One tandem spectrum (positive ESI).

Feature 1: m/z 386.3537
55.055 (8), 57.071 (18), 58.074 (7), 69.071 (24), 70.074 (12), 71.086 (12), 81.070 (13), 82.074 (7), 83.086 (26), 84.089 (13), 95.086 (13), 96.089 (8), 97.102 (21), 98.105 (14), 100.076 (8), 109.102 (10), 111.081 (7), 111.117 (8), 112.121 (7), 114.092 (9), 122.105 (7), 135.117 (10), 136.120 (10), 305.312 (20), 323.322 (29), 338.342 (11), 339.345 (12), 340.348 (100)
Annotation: Precursor loses CH2O2 to 340.348. Small ions: 135.117 C10H15+, 114.092 C6H12NO+, 111.117 C8H15+, 111.081 C7H11O+, 109.102 C8H13+, 100.076 C5H10NO+, 97.102 C7H13+, 95.086 C7H11+, 83.086 C6H11+, 81.070 C6H9+, 71.086 C5H11+, 69.071 C5H9+. Observed at 720 s.

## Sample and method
Source given for the study: environmental samples
Study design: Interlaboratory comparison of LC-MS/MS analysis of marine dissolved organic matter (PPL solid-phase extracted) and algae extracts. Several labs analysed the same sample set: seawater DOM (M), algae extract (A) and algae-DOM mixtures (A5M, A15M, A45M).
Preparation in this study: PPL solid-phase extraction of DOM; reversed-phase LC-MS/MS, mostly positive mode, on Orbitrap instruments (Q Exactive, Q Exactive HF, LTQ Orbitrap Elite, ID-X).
Extract: PPL solid-phase extraction
Material: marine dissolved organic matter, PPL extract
Method: laboratory 7
Title: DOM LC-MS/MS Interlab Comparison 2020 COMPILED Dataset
